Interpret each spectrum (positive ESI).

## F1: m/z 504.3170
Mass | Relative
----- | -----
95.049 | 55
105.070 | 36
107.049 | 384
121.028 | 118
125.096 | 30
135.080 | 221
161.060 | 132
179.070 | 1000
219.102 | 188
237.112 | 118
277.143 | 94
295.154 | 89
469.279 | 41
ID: Small ions: 135.080 C9H11O+, 107.049 C7H7O+, 95.049 C6H7O+. Eluted at 4.8 min.

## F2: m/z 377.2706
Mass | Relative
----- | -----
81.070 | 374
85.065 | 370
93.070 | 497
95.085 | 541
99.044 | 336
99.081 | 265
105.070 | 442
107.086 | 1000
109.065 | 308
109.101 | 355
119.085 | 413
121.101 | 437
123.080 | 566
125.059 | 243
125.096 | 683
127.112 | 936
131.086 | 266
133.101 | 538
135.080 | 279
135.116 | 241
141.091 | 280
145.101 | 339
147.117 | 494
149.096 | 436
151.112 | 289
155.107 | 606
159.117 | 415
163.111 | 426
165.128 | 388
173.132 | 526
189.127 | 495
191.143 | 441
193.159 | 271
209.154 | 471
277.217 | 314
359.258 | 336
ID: Small ions: 173.132 C13H17+, 165.128 C11H17O+, 159.117 C12H15+, 155.107 C9H15O2+, 151.112 C10H15O+, 149.096 C10H13O+, 147.117 C11H15+, 145.101 C11H13+, 141.091 C8H13O2+, 135.116 C10H15+, 135.080 C9H11O+, 133.101 C10H13+, 131.086 C10H11+, 127.112 C8H15O+, 125.096 C8H13O+, 125.059 C7H9O2+, 123.080 C8H11O+, 121.101 C9H13+, 119.085 C9H11+, 109.101 C8H13+, 109.065 C7H9O+, 107.086 C8H11+, 105.070 C8H9+, 99.081 C6H11O+, 99.044 C5H7O2+, 95.085 C7H11+, 93.070 C7H9+, 85.065 C5H9O+, 81.070 C6H9+. Formula candidates: C20H41O4S+ (score 0.13, explains 95%). Eluted at 4.8 min.

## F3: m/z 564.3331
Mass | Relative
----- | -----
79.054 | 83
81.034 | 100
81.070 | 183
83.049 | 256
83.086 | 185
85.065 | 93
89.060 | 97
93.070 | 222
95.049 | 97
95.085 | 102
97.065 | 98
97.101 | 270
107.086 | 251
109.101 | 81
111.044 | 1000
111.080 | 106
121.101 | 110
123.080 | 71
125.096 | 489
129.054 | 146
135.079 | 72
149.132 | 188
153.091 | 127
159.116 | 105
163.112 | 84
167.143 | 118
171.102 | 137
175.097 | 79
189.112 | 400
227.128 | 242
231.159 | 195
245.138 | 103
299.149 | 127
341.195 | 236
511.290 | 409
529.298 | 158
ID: Mass differences fit H2O + NH3 to 529.298. Small ions: 171.102 C9H15O3+, 167.143 C11H19O+, 163.112 C11H15O+, 159.116 C12H15+, 149.132 C11H17+, 129.054 C6H9O3+, 125.096 C8H13O+, 123.080 C8H11O+, 121.101 C9H13+, 111.080 C7H11O+, 111.044 C6H7O2+, 109.101 C8H13+, 107.086 C8H11+, 97.101 C7H13+, 97.065 C6H9O+, 95.085 C7H11+, 95.049 C6H7O+, 93.070 C7H9+, 89.060 C4H9O2+, 85.065 C5H9O+, 83.086 C6H11+, 83.049 C5H7O+, 81.070 C6H9+, 81.034 C5H5O+, 79.054 C6H7+. Formula candidates: C34H46NO6+ (score 0.31, explains 96%). Eluted at 4.8 min.

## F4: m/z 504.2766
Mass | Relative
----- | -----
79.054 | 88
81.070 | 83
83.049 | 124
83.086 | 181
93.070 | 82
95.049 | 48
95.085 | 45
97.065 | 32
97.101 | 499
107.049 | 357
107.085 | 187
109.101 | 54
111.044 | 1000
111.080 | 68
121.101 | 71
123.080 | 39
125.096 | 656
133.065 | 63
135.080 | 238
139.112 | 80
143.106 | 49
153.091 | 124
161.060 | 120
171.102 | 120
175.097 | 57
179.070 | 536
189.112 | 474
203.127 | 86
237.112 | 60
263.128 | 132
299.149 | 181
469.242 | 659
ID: Small ions: 171.102 C9H15O3+, 139.112 C9H15O+, 135.080 C9H11O+, 125.096 C8H13O+, 121.101 C9H13+, 111.044 C6H7O2+, 109.101 C8H13+, 107.085 C8H11+, 107.049 C7H7O+, 97.101 C7H13+, 93.070 C7H9+, 83.086 C6H11+, 83.049 C5H7O+, 81.070 C6H9+, 79.054 C6H7+. Formula candidates: C28H42NO5S+ (score 0.24, explains 96%). Eluted at 4.8 min.

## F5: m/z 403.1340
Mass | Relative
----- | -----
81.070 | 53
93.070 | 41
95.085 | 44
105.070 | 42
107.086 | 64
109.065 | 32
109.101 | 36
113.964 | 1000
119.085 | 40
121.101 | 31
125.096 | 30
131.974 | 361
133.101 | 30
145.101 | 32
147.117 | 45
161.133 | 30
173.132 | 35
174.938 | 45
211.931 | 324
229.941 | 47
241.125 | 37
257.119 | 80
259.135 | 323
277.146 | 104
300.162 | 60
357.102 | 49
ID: Likely iron adduct ion: FeC16H31N2O4S+. (p = 0.83). Eluted at 4.9 min.

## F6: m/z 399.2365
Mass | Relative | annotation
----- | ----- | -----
79.054 | 140 | C6H7+
81.070 | 222 | C6H9+
83.049 | 108 | C5H7O+
83.086 | 296 | C6H11+
85.065 | 108 | C5H9O+
91.054 | 115 | C7H7+
93.070 | 126 | C7H9+
95.049 | 82 | C6H7O+
95.085 | 226 | C7H11+
97.065 | 57 | C6H9O+
97.101 | 681 | C7H13+
105.070 | 67 | C8H9+
107.085 | 291 | C8H11+
109.065 | 65 | C7H9O+
109.101 | 1000 | C8H13+
111.080 | 104 | C7H11O+
119.085 | 142 | C9H11+
121.101 | 96 | C9H13+
123.080 | 70 | C8H11O+
125.096 | 688 | C8H13O+
129.054 | 56 | C6H9O3+
133.101 | 91 | C10H13+
135.080 | 138 | C9H11O+
135.117 | 56 | C10H15+
137.096 | 104 | C9H13O+
145.101 | 102 | C11H13+
153.091 | 81 | C9H13O2+
155.106 | 100 | C9H15O2+
159.116 | 52 | C12H15+
163.111 | 60 | C11H15O+
171.102 | 82 | C9H15O3+
173.118 | 161 | C9H17O3+
175.112 | 58 | C12H15O+
189.112 | 334 | C9H17O4+
227.127 | 219 | C12H19O4+ loss of C9H16O3
399.238 | 589 | C21H35O7+ precursor
ID: Ion C21H35O7+, likely [M+H]+ of C21H34O7; structure open. (p = 0.72). Eluted at 4.9 min.

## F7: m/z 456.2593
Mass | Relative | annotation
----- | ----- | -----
81.070 | 189 | C6H9+
83.049 | 153 | C5H7O+
83.086 | 97 | C6H11+
89.060 | 95 | C4H9O2+
93.070 | 169 | C7H9+
95.085 | 132 | C7H11+
97.065 | 105 | C6H9O+
97.101 | 129 | C7H13+
98.104 | 80 | 
99.008 | 339 | C4H3O3+
99.044 | 103 | C5H7O2+
101.023 | 161 | C4H5O3+
107.085 | 129 | C8H11+
109.065 | 77 | C7H9O+
109.101 | 142 | C8H13+
111.044 | 102 | C6H7O2+
111.117 | 696 | C8H15+
111.968 | 440 | 
117.018 | 87 | C4H5O4+
119.086 | 102 | C9H11+
121.065 | 75 | C8H9O+
121.101 | 178 | C9H13+
123.080 | 111 | C8H11O+
123.117 | 69 | C9H15+
125.096 | 163 | C8H13O+
129.979 | 181 | 
133.101 | 87 | C10H13+
137.096 | 100 | C9H13O+
158.105 | 72 | 
167.106 | 119 | C10H15O2+
180.980 | 454 | C4H5O6S+
190.115 | 79 | 
198.990 | 1000 | C4H7O7S+
209.936 | 130 | 
271.156 | 178 | 
456.266 | 131 | C20H42NO8S+ precursor
ID: Ion formula probably C20H42NO8S+. (p = 0.79). Eluted at 4.9 min.

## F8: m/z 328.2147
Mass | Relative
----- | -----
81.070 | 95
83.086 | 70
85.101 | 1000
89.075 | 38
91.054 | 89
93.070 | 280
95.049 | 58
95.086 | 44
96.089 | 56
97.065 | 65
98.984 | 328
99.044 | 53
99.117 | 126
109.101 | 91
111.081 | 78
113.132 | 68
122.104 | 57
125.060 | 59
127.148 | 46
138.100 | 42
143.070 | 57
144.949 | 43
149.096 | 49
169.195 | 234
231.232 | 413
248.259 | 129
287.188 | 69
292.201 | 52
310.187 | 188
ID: Mass differences fit SO3 to 248.259. Small ions: 169.195 C12H25+, 125.060 C7H9O2+, 113.132 C8H17+, 111.081 C7H11O+, 109.101 C8H13+, 99.117 C7H15+, 99.044 C5H7O2+, 97.065 C6H9O+, 95.049 C6H7O+, 93.070 C7H9+, 91.054 C7H7+, 85.101 C6H13+, 83.086 C6H11+, 81.070 C6H9+. Eluted at 4.9 min.

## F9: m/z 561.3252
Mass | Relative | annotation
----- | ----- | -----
79.054 | 132 | C6H7+
81.070 | 115 | C6H9+
83.049 | 75 | C5H7O+
83.086 | 666 | C6H11+
93.070 | 126 | C7H9+
95.085 | 77 | C7H11+
97.101 | 703 | C7H13+
107.085 | 268 | C8H11+
109.101 | 65 | C8H13+
111.044 | 108 | C6H7O2+
111.080 | 331 | C7H11O+
121.101 | 54 | C9H13+
123.117 | 58 | C9H15+
125.096 | 1000 | C8H13O+
129.091 | 139 | C7H13O2+
135.080 | 118 | C9H11O+
139.075 | 113 | C8H11O2+
143.106 | 102 | C8H15O2+
153.091 | 176 | C9H13O2+
157.086 | 151 | C8H13O3+
171.102 | 149 | C9H15O3+
175.096 | 439 | C8H15O4+
189.112 | 733 | C9H17O4+
213.112 | 307 | C11H17O4+
227.127 | 673 | C12H19O4+
231.122 | 79 | C11H19O5+
245.137 | 219 | C12H21O5+
355.211 | 262 | C19H31O6+
369.227 | 156 | C20H33O6+ loss of C8H16O5
373.222 | 271 | C19H33O7+ loss of C9H16O4
383.206 | 64 | C20H31O7+ loss of C8H18O4
387.237 | 164 | C20H35O7+ loss of C8H14O4
401.216 | 155 | C20H33O8+ loss of C8H16O3
415.231 | 80 | C21H35O8+ loss of C7H14O3
525.304 | 216 | C28H45O9+ loss of 2 H2O
543.316 | 199 | C28H47O10+ loss of H2O
ID: Ion formula probably C28H49O11+. Eluted at 5.0 min.

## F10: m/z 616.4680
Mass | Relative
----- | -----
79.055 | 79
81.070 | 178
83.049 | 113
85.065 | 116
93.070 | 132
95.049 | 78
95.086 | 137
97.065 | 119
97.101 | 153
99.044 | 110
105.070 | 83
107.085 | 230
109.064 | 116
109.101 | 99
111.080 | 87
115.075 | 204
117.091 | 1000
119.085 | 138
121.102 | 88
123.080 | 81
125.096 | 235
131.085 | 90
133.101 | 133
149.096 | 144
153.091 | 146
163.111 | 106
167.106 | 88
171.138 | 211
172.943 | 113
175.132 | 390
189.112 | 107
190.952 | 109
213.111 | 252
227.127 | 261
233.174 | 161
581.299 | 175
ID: Small ions: 133.101 C10H13+, 131.085 C10H11+, 125.096 C8H13O+, 123.080 C8H11O+, 121.102 C9H13+, 119.085 C9H11+, 117.091 C6H13O2+, 115.075 C6H11O2+, 109.101 C8H13+, 109.064 C7H9O+, 107.085 C8H11+, 105.070 C8H9+, 99.044 C5H7O2+, 97.101 C7H13+, 97.065 C6H9O+, 95.086 C7H11+, 95.049 C6H7O+, 93.070 C7H9+, 85.065 C5H9O+, 83.049 C5H7O+, 81.070 C6H9+, 79.055 C6H7+. Formula candidates: C36H62N3O5+ (score 0.41, explains 95%); C34H67NO6P+ (score 0.21, explains 95%). Eluted at 5.0 min.

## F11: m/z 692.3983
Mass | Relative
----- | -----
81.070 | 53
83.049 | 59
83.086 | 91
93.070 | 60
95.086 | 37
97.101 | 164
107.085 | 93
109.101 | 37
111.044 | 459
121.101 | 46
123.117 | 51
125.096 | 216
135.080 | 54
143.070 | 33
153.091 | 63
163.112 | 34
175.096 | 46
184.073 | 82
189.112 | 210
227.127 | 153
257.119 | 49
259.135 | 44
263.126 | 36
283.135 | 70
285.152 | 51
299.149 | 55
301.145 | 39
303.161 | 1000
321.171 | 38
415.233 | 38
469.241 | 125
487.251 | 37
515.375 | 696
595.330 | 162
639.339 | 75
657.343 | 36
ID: Small ions: 125.096 C8H13O+, 123.117 C9H15+, 111.044 C6H7O2+, 107.085 C8H11+, 97.101 C7H13+, 93.070 C7H9+, 83.086 C6H11+, 83.049 C5H7O+, 81.070 C6H9+. Formula candidates: C35H59NNaO11+ (score 0.21, explains 100%); C37H58NO11+ (score 0.09, explains 95%). Eluted at 5.0 min.

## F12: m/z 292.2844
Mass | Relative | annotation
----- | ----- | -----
85.101 | 301 | C6H13+
89.060 | 1000 | 
107.070 | 984 | C4H11O3+ loss of C12H27N
275.258 | 220 | C16H35O3+ loss of NH3
ID: [M+NH4]+ of C16H34O3; a weak lead is 2-(2-dodecoxyethoxy)ethanol, CCCCCCCCCCCCOCCOCCO or something close to it. Likely class: Organooxygen compounds. (p = 0.54). Eluted at 5.1 min.
Structure candidates for C16H34O3 [M+NH4]+, most likely first: 54% 2-(2-dodecoxyethoxy)ethanol, CCCCCCCCCCCCOCCOCCO | 4% 2-[2-(10-methylundecoxy)ethoxy]ethanol, CC(C)CCCCCCCCCOCCOCCO | 3% 2-[2-(9-methylundecoxy)ethoxy]ethanol, CCC(C)CCCCCCCCOCCOCCO | 39% other

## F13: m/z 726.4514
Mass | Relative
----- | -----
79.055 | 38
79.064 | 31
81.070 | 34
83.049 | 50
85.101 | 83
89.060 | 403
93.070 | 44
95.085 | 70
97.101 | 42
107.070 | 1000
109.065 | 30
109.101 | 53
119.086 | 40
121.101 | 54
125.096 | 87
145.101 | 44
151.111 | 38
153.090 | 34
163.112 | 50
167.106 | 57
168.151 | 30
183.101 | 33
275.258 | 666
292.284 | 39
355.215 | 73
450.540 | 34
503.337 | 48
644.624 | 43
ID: Small ions: 125.096 C8H13O+, 121.101 C9H13+, 109.101 C8H13+, 107.070 C4H11O3+, 95.085 C7H11+, 89.060 C4H9O2+, 85.101 C6H13+. Often a marker: 89.060 (polyethylene glycol unit); isomers are possible. Formula candidates: C35H65N3NaO11+ (score 0.34, explains 93%); C49H60NO4+ (score 0.11, explains 90%). Eluted at 5.2 min.

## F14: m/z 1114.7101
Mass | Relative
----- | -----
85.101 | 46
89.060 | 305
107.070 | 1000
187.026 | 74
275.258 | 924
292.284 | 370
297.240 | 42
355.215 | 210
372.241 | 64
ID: Small ions: 107.070 C4H11O3+, 89.060 C4H9O2+. Often a marker: 89.060 (polyethylene glycol unit); isomers are possible. Eluted at 5.2 min.

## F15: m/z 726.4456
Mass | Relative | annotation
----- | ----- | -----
76.943 | 30 | 
81.070 | 49 | C6H9+
85.101 | 73 | C6H13+
89.060 | 357 | C4H9O2+
93.069 | 42 | C7H9+
95.085 | 47 | C7H11+
107.070 | 1000 | C4H11O3+
109.101 | 45 | C8H13+
121.101 | 46 | C9H13+
123.081 | 32 | 
125.096 | 58 | C8H13O+
135.116 | 41 | 
145.101 | 64 | C11H13+
157.102 | 39 | 
163.112 | 43 | C11H15O+
170.953 | 36 | 
187.026 | 49 | 
191.106 | 38 | 
227.128 | 46 | C12H19O4+
275.258 | 595 | C16H35O3+
344.079 | 36 | 
405.264 | 39 | 
ID: [2M+NH4]+ of C16H34O6S; a weak lead is 2-(2-dodecoxyethoxy)ethyl hydrogen sulfate, CCCCCCCCCCCCOCCOCCOS(=O)(=O)O or something close to it. Another ion of the same compound would help confirm this. (p = 0.51). Eluted at 5.2 min.

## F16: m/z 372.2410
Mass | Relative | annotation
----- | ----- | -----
85.101 | 101 | C6H13+
89.060 | 489 | C4H9O2+
107.070 | 1000 | C4H11O3+
275.258 | 280 | C16H35O3+ loss of H3NO3S
ID: [M+NH4]+ of C16H34O6S; probably 2-(2-dodecoxyethoxy)ethyl hydrogen sulfate, CCCCCCCCCCCCOCCOCCOS(=O)(=O)O or a near isomer. Likely class: Organic sulfuric acids and derivatives. (p = 0.75). Eluted at 5.2 min.
Structure candidates for C16H34O6S [M+NH4]+, most likely first: 75% 2-(2-dodecoxyethoxy)ethyl hydrogen sulfate, CCCCCCCCCCCCOCCOCCOS(=O)(=O)O | 25% other

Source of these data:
Organism listed for the study: Homo sapiens
Mass spectrometer: Q Exactive
This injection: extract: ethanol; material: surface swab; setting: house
Project: Homechem LCMS data
Keywords: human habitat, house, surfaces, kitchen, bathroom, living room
